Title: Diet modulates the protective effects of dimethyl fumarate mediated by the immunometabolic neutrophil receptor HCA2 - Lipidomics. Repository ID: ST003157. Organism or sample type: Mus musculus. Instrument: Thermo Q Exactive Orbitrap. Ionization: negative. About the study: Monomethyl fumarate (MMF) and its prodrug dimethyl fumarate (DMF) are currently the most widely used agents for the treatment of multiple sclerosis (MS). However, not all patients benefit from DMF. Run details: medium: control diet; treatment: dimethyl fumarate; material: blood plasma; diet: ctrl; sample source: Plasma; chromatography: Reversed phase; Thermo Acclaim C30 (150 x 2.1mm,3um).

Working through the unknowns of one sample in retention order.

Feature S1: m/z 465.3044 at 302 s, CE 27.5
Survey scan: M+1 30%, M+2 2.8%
465.3046,100 = precursor | 96.9611,18 = HO4S- | 51.7025,5
Result: [M-H]- of C27H46O4S; probably cholesterol sulfate, CC(C)CCCC(C)C1CCC2C3CC=C4CC(OS(=O)(=O)O)CCC4(C)C3CCC12C or a near isomer. Class: Steroids and steroid derivatives. A better scan would help confirm this.
Structure candidates for C27H46O4S [M-H]-, most likely first: 0.37 cholesterol sulfate, CC(C)CCCC(C)C1CCC2C3CC=C4CC(OS(=O)(=O)O)CCC4(C)C3CCC12C | 0.05 CC(CCC(C)(C)C)C1CCC2C3CC=C4CC(OS(=O)(=O)O)CCC4(C)C3CCC12C | 0.58 other

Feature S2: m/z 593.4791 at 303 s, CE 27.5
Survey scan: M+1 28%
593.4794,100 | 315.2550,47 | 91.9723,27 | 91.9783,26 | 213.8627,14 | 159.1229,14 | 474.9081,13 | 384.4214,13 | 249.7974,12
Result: Ion formula probably C36H65O6-. A better scan would help confirm this.

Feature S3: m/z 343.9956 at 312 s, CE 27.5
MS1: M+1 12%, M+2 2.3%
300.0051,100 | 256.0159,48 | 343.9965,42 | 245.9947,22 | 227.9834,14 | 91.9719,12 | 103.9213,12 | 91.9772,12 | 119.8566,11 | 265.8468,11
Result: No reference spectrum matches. Tentative formulas, best first: C7H11N3O9PS- (75% of fragment height). Losses from the precursor: CO2 to 300.0051.

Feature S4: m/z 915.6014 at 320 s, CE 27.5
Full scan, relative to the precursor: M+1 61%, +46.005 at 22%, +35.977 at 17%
277.1812,100 = C17H25O3- | 607.4012,71 = C38H55O6- | 389.2335,63 = C23H33O5- | 697.4337,41 = C41H61O9- | 479.2648,29 = C26H39O8- | 91.9778,25 | 915.5977,21 = precursor | 259.1714,15 = C17H23O2- | 205.1618,14 = C14H21O- | 446.1743,11
Result: Tentatively CC(C)(C)c1cc(CCC(=O)OCC(CO)(COC(=O)CCc2cc(C(C)(C)C)c(O)c(C(C)(C)C)c2)COC(=O)CCc2cc(C(C)(C)C)c(O)c(C(C)(C)C)c2)cc(C(C)(C)C)c1O or a related isomer (C56H84O10, [M-H]-).
Structure candidates for C56H84O10 [M-H]-, most likely first: 0.42 CC(C)(C)c1cc(CCC(=O)OCC(CO)(COC(=O)CCc2cc(C(C)(C)C)c(O)c(C(C)(C)C)c2)COC(=O)CCc2cc(C(C)(C)C)c(O)c(C(C)(C)C)c2)cc(C(C)(C)C)c1O | 0.58 other

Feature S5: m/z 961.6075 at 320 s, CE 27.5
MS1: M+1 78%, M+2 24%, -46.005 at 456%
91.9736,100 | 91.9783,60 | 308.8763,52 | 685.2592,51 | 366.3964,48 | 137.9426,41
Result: Ion formula probably C57H85O12-. This ion alone may not settle the call. Much of the strong signal is not assigned to this ion.

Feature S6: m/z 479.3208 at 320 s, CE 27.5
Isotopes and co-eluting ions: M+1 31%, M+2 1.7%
479.3204,100 = precursor | 96.9611,14 = HO4S- | 53.2599,5 | 91.9766,1
Result: Tentatively CC(C)C(C)CCC(C)C1CCC2C3CC=C4CC(OS(=O)(=O)O)CCC4(C)C3CCC12C or a related isomer (C28H48O4S, [M-H]-).
Structure candidates for C28H48O4S [M-H]-, most likely first: 0.14 CC(C)C(C)CCC(C)C1CCC2C3CC=C4CC(OS(=O)(=O)O)CCC4(C)C3CCC12C | 0.86 other

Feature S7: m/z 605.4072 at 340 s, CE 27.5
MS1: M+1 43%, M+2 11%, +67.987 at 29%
113.0259,100 = C5H5O3- | 605.4041,71 = precursor | 493.3344,58 = C32H45O4- | 429.3745,32 = C29H49O2- | 85.0302,31 = C4H5O2- | 91.9776,29 | 75.0091,27 = C2H3O3- | 163.0774,25 = C10H11O2- | 99.0097,18 = C4H3O3- | 95.0150,16 = C5H3O2-
Result: C35H57O8-; most likely C35H58O8 as [M-H]-. No structure assigned.
Structure candidates for C35H58O8 [M-H]-, most likely first: 0.17 Cc1c(C)c2c(c(C)c1OC1OC(C(=O)O)C(O)C(O)C1O)CCC(C)(CCCC(C)CCCC(C)CCCC(C)C)O2 (in silico) | 0.83 other

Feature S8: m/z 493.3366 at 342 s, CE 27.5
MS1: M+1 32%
493.3362,100 = precursor | 96.9611,16 = HO4S- | 91.9751,4 | 106.8869,1 | 107.0215,1 | 145.1589,1
Result: [M-H]- of C29H50O4S; probably beta-Sitosteryl sulfate, CCC(CCC(C)C1CCC2C3CC=C4CC(OS(=O)(=O)O)CCC4(C)C3CCC12C)C(C)C or a near isomer.
Structure candidates for C29H50O4S [M-H]-, most likely first: 0.37 beta-Sitosteryl sulfate, CCC(CCC(C)C1CCC2C3CC=C4CC(OS(=O)(=O)O)CCC4(C)C3CCC12C)C(C)C | 0.12 CCC(CCC(C)C1CCC2C3=CCC4CC(OS(=O)(=O)O)CCC4(C)C3CCC21C)C(C)C | 0.08 CC(C)CCCC(C)C1CCC2(C)C3CC=C4CC(OS(=O)(=O)O)CCC4(C)C3(C)CCC12C | 0.05 CCC(CCC(C)C1CCC2C3C=CC4CC(OS(=O)(=O)O)CCC4(C)C3CCC12C)C(C)C | 0.38 other

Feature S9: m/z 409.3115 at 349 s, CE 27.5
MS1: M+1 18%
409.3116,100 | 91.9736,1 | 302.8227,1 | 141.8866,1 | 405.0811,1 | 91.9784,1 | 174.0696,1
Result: Ion formula probably C28H41O2-. May be an in-source fragment.

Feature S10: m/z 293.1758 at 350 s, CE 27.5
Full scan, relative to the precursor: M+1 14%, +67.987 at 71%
293.1792,100 = precursor | 236.1058,93 | 221.1555,80 = C14H21O2- loss of C3H4O2 | 193.1606,20 = C13H21O- | 220.1476,19 | 249.1866,18 = C16H25O2- loss of CO2 | 91.9756,17 | 96.9611,13 | 288.0972,12 | 100.1224,10
Result: [M-H]- of C17H26O4; probably CC(C)(C)C1=CC(O)(CCC(=O)O)C=C(C(C)(C)C)C1=O or a near isomer.
Structure candidates for C17H26O4 [M-H]-, most likely first: 0.43 CC(C)(C)C1=CC(O)(CCC(=O)O)C=C(C(C)(C)C)C1=O | 0.57 other

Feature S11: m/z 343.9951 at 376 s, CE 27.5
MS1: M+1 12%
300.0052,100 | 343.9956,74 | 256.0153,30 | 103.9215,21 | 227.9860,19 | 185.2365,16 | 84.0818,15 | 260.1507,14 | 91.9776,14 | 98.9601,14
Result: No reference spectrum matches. No formula scored well. Losses from the precursor: CO2 to 300.0052. Small ions: 84.0818 C5H10N-.

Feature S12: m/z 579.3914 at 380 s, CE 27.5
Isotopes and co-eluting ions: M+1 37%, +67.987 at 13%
113.0259,100 = C5H5O3- | 403.3575,42 = C27H47O2- | 85.0303,33 = C4H5O2- | 59.0138,20 = C2H3O2- | 175.0262,20 = C6H7O6- | 99.0099,17 = C4H3O3- | 91.9727,16 | 117.0211,11 | 276.8185,11 | 556.1976,10
Result: C33H55O8-; most likely C33H56O8 as [M-H]-. No structure assigned.
Structure candidates for C33H56O8 [M-H]-, most likely first: 0.19 CCCCCCCCCCCCCCCCCCCCCc1cc(O)cc(OC2OC(C(=O)O)C(O)C(O)C2O)c1 (in silico) | 0.81 other

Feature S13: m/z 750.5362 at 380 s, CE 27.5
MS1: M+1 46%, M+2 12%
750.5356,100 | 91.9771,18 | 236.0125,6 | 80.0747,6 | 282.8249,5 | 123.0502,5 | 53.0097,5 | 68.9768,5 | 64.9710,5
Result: Ion formula probably C39H76NO12-. This ion alone may not settle the call.

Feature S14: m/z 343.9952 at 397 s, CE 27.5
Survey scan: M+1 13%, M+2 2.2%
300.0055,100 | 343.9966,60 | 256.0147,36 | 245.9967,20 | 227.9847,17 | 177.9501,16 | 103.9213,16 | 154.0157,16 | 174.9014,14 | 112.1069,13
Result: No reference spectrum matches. Tentative formulas, best first: C7H11N3O9PS- (71% of fragment height). Losses from the precursor: CO2 to 300.0055. Small ions: 154.0157 C6H4NO4-.

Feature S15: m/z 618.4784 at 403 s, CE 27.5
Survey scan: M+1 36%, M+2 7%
618.4767,100 = precursor | 350.2374,10 = C17H36NO4S- | 91.9739,6 | 155.0950,3 | 355.8334,2
Result: C34H68NO6S-; most likely C34H69NO6S as [M-H]-. No structure assigned. A better scan would help confirm this.
Structure candidates for C34H69NO6S [M-H]-, most likely first: 0.35 Sulfobacin A, CC(C)CCCCCCCCCCCC(O)CC(=O)NC(CS(=O)(=O)O)C(O)CCCCCCCCCCCC(C)C | 0.65 other
